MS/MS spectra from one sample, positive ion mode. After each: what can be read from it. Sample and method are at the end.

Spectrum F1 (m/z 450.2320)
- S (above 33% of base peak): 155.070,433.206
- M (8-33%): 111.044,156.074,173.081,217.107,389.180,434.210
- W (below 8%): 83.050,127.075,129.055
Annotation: Likely 1,4,7,14,17,20-hexaoxacyclohexacosane-8,13,21,26-tetrone, O=C1CCCCC(=O)OCCOCCOC(=O)CCCCC(=O)OCCOCCO1 (C20H32O10, [M+NH4]+). Confidence 0.74. Retention 5.0 min.
Ranked candidates for C20H32O10 [M+NH4]+: 1,4,7,14,17,20-hexaoxacyclohexacosane-8,13,21,26-tetrone, O=C1CCCCC(=O)OCCOCCOC(=O)CCCCC(=O)OCCOCCO1 0.74; not listed 0.26
Assigned peaks: 433.206 C20H33O10+ (loss of NH3); 389.180 C18H29O9+ (loss of C2H7NO); 217.107 C10H17O5+; 129.055 C6H9O3+; 111.044 C6H7O2+; 83.050 C5H7O+

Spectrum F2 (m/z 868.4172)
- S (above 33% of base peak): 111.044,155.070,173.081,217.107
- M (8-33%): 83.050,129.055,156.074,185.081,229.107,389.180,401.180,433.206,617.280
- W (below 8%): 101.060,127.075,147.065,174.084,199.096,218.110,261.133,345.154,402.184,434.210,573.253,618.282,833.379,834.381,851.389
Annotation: Ion formula probably C39H66NO20+. Confidence 0.85. Retention 5.0 min.
Assigned peaks: 833.379 C39H61O19+ (loss of H2O + NH3); 617.280 C29H45O14+; 261.133 C12H21O6+; 229.107 C11H17O5+; 217.107 C10H17O5+; 185.081 C9H13O4+; 147.065 C6H11O4+; 129.055 C6H9O3+; 111.044 C6H7O2+; 101.060 C5H9O2+; 83.050 C5H7O+

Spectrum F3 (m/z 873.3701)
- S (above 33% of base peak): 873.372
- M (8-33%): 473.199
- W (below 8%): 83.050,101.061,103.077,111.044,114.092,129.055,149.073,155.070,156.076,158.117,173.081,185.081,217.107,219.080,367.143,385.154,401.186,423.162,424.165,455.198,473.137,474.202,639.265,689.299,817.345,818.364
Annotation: Ion formula probably C39H62NaO20+. This ion alone may not settle the call. Confidence 0.83. Retention 5.0 min.
Assigned peaks: 873.372 C39H62NaO20+ (precursor); 367.143 C18H23O8+; 129.055 C6H9O3+; 111.044 C6H7O2+; 103.077 C5H11O2+; 101.061 C5H9O2+; 83.050 C5H7O+

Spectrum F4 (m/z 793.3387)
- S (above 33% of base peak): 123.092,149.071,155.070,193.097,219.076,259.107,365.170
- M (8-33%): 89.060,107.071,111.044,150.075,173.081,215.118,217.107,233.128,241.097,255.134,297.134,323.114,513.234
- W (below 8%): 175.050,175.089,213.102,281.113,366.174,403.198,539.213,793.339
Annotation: Low-mass fragments fit 107.071 C4H11O3+, 89.060 C4H9O2+. Retention 5.1 min.

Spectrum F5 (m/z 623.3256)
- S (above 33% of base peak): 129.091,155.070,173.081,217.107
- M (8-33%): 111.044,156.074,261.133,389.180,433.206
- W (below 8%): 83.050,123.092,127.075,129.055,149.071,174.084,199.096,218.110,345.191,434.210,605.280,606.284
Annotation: Ion formula probably C29H51O14+. This ion alone may not settle the call. Confidence 0.78. Retention 5.1 min.
Assigned peaks: 433.206 C20H33O10+ (loss of C9H18O4); 389.180 C18H29O9+; 345.191 C17H29O7+; 261.133 C12H21O6+; 217.107 C10H17O5+; 199.096 C10H15O4+; 129.091 C7H13O2+; 129.055 C6H9O3+; 111.044 C6H7O2+; 83.050 C5H7O+

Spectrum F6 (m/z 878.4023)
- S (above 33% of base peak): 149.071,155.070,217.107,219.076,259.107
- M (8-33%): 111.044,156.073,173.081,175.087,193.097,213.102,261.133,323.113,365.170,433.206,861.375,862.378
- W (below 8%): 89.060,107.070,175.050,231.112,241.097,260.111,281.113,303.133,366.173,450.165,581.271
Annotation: Ion formula probably C41H60N5O16+. Confidence 0.58. Retention 5.2 min.
Assigned peaks: 862.378 C40H56N5O16+ (loss of CH4); 861.375 C41H57N4O16+ (loss of NH3); 241.097 C14H13N2O2+; 231.112 C13H15N2O2+; 219.076 C11H11N2O3+; 213.102 C13H13N2O+; 193.097 C10H13N2O2+; 175.050 C9H7N2O2+; 149.071 C8H9N2O+; 111.044 C6H7O2+; 107.070 C4H11O3+; 89.060 C4H9O2+

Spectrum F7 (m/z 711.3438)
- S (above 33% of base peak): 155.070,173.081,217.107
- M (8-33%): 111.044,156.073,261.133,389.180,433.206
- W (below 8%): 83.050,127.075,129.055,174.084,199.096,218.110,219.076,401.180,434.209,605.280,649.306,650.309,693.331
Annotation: Ion formula probably C32H55O17+. Confidence 0.55. Retention 5.1 min.
Assigned peaks: 693.331 C32H53O16+ (loss of H2O); 649.306 C30H49O15+ (loss of C2H6O2); 605.280 C28H45O14+ (loss of C4H10O3); 433.206 C20H33O10+; 401.180 C19H29O9+; 261.133 C12H21O6+; 217.107 C10H17O5+; 199.096 C10H15O4+; 129.055 C6H9O3+; 111.044 C6H7O2+; 83.050 C5H7O+

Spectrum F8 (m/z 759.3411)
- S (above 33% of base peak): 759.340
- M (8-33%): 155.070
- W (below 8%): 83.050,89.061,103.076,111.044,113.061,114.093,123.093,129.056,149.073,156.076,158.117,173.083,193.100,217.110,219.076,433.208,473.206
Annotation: Likely formula C34H56O17 ([M+Na]+, ion C34H56NaO17+). This ion alone may not settle the call. Confidence 0.79. Retention 5.2 min.
Assigned peaks: 759.340 C34H56NaO17+ (precursor); 129.056 C6H9O3+; 113.061 C6H9O2+; 111.044 C6H7O2+; 103.076 C5H11O2+; 89.061 C4H9O2+; 83.050 C5H7O+

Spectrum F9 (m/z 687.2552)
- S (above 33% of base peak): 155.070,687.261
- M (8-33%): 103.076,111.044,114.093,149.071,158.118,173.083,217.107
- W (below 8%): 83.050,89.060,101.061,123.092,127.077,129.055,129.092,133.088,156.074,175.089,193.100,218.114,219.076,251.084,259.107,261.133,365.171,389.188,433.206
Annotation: Ion formula probably C30H48KO15+. This ion alone may not settle the call. Confidence 0.55. Retention 5.0 min.
Assigned peaks: 687.261 C30H48KO15+ (precursor); 433.206 C20H33O10+; 261.133 C12H21O6+; 217.107 C10H17O5+; 133.088 C6H13O3+; 129.092 C7H13O2+; 129.055 C6H9O3+; 127.077 C7H11O2+; 111.044 C6H7O2+; 103.076 C5H11O2+; 101.061 C5H9O2+; 89.060 C4H9O2+; 83.050 C5H7O+

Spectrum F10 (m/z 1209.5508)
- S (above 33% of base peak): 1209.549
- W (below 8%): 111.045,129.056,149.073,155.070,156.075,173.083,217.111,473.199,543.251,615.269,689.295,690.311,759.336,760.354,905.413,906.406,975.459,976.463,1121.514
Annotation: Likely formula C54H90O28 ([M+Na]+, ion C54H90NaO28+). This ion alone may not settle the call. Confidence 0.71. Retention 5.2 min.
Assigned peaks: 1209.549 C54H90NaO28+ (precursor); 129.056 C6H9O3+; 111.045 C6H7O2+

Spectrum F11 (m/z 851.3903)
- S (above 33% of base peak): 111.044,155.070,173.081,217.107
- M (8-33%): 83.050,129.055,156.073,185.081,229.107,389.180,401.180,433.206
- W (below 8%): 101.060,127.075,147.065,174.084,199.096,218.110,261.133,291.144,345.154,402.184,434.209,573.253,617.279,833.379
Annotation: Ion formula probably C39H63O20+. Confidence 0.69. Retention 5.0 min.
Assigned peaks: 617.279 C29H45O14+; 261.133 C12H21O6+; 229.107 C11H17O5+; 217.107 C10H17O5+; 199.096 C10H15O4+; 185.081 C9H13O4+; 147.065 C6H11O4+; 129.055 C6H9O3+; 111.044 C6H7O2+; 101.060 C5H9O2+; 83.050 C5H7O+

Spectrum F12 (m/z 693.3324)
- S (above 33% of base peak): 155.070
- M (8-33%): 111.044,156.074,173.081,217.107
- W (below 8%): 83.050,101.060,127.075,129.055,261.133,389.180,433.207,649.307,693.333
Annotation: Likely formula C32H52O16 ([M+H]+, ion C32H53O16+). Confidence 0.77. Retention 5.2 min.
Assigned peaks: 693.333 C32H53O16+ (precursor); 649.307 C30H49O15+ (loss of C2H4O); 433.207 C20H33O10+; 261.133 C12H21O6+; 217.107 C10H17O5+; 129.055 C6H9O3+; 127.075 C7H11O2+; 111.044 C6H7O2+; 83.050 C5H7O+

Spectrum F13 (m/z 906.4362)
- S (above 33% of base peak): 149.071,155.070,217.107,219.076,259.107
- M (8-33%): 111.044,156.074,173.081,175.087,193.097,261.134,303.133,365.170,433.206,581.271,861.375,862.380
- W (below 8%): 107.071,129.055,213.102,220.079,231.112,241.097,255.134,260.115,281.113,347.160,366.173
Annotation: Neutral losses: C2H7N to 861.375. Low-mass fragments fit 107.071 C4H11O3+. Retention 5.1 min.

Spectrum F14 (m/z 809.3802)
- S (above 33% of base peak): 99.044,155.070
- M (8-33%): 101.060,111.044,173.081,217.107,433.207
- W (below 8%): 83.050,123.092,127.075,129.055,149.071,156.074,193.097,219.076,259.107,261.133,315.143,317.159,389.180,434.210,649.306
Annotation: Ion formula probably C37H61O19+. This ion alone may not settle the call. Confidence 0.60. Retention 5.0 min.
Assigned peaks: 649.306 C30H49O15+ (loss of C7H12O4); 315.143 C15H23O7+; 261.133 C12H21O6+; 217.107 C10H17O5+; 129.055 C6H9O3+; 111.044 C6H7O2+; 101.060 C5H9O2+; 99.044 C5H7O2+; 83.050 C5H7O+

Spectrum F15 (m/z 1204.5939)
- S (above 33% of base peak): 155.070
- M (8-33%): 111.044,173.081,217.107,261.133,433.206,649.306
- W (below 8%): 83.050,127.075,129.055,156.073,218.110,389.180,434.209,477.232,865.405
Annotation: Likely formula C54H90O28 ([M+NH4]+, ion C54H94NO28+). Confidence 0.77. Retention 5.2 min.
Assigned peaks: 261.133 C12H21O6+; 217.107 C10H17O5+; 129.055 C6H9O3+; 127.075 C7H11O2+; 111.044 C6H7O2+; 83.050 C5H7O+

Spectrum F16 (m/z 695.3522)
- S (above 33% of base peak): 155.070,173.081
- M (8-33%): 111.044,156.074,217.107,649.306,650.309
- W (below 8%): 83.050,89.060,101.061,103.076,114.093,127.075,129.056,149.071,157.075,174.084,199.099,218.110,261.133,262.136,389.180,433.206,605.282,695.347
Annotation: Ion formula probably C32H55O16+. A better scan would help confirm this. Confidence 0.54. Retention 5.2 min.
Assigned peaks: 695.347 C32H55O16+ (precursor); 649.306 C30H49O15+ (loss of C2H6O); 433.206 C20H33O10+; 389.180 C18H29O9+; 261.133 C12H21O6+; 217.107 C10H17O5+; 129.056 C6H9O3+; 111.044 C6H7O2+; 103.076 C5H11O2+; 83.050 C5H7O+

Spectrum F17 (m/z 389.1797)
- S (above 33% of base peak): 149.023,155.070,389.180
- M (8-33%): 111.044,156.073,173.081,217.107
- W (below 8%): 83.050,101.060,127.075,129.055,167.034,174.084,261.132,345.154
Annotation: [M+H]+ of C18H28O9; best candidate, uncertain: 1,4,7,14,17-pentaoxacyclotricosane-8,13,18,23-tetrone, O=C1CCCCC(=O)OCCOC(=O)CCCCC(=O)OCCOCCO1. Confidence 0.65. Retention 5.0 min.
Ranked candidates for C18H28O9 [M+H]+: 1,4,7,14,17-pentaoxacyclotricosane-8,13,18,23-tetrone, O=C1CCCCC(=O)OCCOC(=O)CCCCC(=O)OCCOCCO1 0.65; not listed 0.35
Assigned peaks: 389.180 C18H29O9+ (precursor); 345.154 C16H25O8+ (loss of C2H4O); 261.132 C12H21O6+ (loss of C6H8O3); 217.107 C10H17O5+ (loss of C8H12O4); 167.034 C8H7O4+; 149.023 C8H5O3+; 129.055 C6H9O3+; 127.075 C7H11O2+; 111.044 C6H7O2+; 83.050 C5H7O+

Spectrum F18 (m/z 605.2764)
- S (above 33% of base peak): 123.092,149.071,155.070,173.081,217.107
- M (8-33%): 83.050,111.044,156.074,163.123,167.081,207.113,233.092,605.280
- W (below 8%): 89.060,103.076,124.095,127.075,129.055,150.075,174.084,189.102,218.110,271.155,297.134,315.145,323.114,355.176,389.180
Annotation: Ion formula probably C28H45O14+. A better scan would help confirm this. Confidence 0.70. Retention 5.1 min.
Assigned peaks: 605.280 C28H45O14+ (precursor); 389.180 C18H29O9+; 355.176 C18H27O7+; 323.114 C16H19O7+; 315.145 C15H23O7+; 297.134 C15H21O6+; 271.155 C14H23O5+; 217.107 C10H17O5+; 129.055 C6H9O3+; 127.075 C7H11O2+; 111.044 C6H7O2+; 103.076 C5H11O2+; 83.050 C5H7O+

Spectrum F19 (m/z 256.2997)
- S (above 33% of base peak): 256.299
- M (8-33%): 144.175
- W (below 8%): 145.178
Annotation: Composition C17H38N+; not identified further. Confidence 1.00. Retention 5.1 min.
Assigned peaks: 256.299 C17H38N+ (precursor); 144.175 C9H22N+ (loss of C8H16)

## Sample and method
Source: Homo sapiens
Acquired on: Q Exactive
Preparation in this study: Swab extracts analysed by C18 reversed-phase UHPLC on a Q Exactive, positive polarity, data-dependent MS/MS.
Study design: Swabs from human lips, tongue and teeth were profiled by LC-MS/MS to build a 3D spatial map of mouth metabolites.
Method: C18 RP-UHPLC, Q Exactive, positive mode
Material: mouth swab
Project: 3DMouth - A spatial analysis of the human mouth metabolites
